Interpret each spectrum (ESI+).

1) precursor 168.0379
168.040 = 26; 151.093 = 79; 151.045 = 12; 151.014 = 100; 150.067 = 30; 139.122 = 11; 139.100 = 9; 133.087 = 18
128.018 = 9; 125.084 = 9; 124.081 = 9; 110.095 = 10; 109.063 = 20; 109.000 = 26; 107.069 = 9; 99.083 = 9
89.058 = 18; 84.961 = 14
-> Small ions: 89.058 C4H9O2+. Possible markers: 89.058 (polyethylene glycol unit). RT = 219 s

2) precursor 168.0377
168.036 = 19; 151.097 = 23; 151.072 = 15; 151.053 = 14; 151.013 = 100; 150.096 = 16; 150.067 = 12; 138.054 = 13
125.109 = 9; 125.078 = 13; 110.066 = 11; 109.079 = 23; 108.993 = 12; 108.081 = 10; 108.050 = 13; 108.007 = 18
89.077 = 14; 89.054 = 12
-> No confident match or formula. RT = 300 s

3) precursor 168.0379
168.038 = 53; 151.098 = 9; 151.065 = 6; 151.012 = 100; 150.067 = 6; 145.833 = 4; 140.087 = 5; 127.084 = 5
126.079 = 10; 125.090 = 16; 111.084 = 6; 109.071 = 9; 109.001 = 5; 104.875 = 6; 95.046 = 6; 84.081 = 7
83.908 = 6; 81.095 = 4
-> Ranked ion formulas (unconfirmed): C4H7N3NaO3+, score 0.10. RT = 985 s

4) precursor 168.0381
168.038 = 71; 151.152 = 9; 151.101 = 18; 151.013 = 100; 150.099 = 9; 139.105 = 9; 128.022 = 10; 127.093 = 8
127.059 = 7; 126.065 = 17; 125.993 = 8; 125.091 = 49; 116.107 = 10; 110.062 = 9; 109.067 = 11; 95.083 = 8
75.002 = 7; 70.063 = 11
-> No annotation. RT = 541 s

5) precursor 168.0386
168.039 = 41 "C4H7N3NaO3+ (precursor)"; 152.019 = 5; 151.100 = 7; 151.011 = 100; 150.103 = 5; 150.064 = 5; 149.022 = 5; 126.086 = 11
126.060 = 10; 125.111 = 5; 125.087 = 16; 111.044 = 7; 110.005 = 5; 109.077 = 9; 109.062 = 11; 109.002 = 23
85.960 = 8; 82.026 = 10 "C2H5NNaO+ (loss of C2H2N2O2)"
-> Tentative composition C4H7N3NaO3+. RT = 855 s.
Chance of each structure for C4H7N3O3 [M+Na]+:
- 0.50 N-(carbamoylcarbamoyl)acetamide, CC(=O)NC(=O)NC(N)=O
- 0.50 other

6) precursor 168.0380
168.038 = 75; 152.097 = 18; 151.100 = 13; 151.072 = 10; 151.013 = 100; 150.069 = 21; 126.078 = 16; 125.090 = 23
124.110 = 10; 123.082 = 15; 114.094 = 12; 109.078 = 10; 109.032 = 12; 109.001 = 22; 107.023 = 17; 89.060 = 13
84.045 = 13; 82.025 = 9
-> Small ions: 89.060 C4H9O2+. RT = 764 s

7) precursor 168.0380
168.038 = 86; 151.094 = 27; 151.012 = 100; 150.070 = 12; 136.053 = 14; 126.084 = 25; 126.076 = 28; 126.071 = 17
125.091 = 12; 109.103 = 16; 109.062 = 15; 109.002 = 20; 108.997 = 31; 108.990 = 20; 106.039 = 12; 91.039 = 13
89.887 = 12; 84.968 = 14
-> No annotation. RT = 452 s

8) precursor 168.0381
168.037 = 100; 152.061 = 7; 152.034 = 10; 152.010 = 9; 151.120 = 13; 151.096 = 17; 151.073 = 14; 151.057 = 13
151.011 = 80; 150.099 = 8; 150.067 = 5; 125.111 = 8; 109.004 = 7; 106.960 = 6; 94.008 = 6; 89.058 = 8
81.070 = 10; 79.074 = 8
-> Small ions: 89.058 C4H9O2+. RT = 694 s

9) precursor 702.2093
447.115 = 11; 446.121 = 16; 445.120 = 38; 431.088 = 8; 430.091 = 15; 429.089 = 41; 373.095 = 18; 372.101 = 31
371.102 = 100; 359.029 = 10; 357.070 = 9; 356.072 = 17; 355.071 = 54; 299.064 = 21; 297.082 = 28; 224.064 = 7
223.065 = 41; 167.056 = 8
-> Likely siloxane background ion. RT = 836 s

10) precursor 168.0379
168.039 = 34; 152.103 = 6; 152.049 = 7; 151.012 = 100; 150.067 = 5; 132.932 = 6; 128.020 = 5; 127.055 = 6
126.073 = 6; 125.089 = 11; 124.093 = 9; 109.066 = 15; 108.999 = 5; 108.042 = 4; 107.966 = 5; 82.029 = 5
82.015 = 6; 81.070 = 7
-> Ranked ion formulas (unconfirmed): C4H7N3NaO3+, score 0.09. RT = 354 s

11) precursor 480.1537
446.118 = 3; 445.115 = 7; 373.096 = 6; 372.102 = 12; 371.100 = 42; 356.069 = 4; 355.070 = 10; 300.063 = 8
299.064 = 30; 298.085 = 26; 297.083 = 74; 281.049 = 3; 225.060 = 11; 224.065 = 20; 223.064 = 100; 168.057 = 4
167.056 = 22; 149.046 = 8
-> Likely siloxane background ion. RT = 425 s

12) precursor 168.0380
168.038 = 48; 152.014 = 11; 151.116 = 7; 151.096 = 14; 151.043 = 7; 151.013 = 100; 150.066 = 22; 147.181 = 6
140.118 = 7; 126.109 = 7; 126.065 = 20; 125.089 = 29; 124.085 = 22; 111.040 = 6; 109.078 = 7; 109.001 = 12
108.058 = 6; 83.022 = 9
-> Small ions: 83.022 C3H3N2O+. RT = 1006 s

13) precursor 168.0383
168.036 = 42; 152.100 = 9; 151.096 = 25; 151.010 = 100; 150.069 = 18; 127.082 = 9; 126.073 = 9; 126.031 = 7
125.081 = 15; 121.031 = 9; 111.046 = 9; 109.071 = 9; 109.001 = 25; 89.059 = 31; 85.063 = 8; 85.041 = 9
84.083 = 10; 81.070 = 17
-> Small ions: 89.059 C4H9O2+, 85.041 C3H5N2O+. Possible markers: 89.059 (polyethylene glycol unit). RT = 404 s

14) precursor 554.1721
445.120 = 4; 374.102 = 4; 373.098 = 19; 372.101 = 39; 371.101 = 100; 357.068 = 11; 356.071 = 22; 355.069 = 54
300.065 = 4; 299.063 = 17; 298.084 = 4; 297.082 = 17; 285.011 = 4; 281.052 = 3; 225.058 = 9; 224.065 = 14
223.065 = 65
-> Likely siloxane background ion. RT = 580 s

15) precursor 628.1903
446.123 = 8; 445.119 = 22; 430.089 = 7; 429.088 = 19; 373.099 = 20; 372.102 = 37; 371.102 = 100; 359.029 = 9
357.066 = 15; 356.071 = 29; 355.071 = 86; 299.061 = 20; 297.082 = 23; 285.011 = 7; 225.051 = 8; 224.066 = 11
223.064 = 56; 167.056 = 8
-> Likely siloxane background ion. RT = 722 s

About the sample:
Mass spectrometer: Maxis II q-TOF
This injection: run type: blank
Data set: Various plant parts
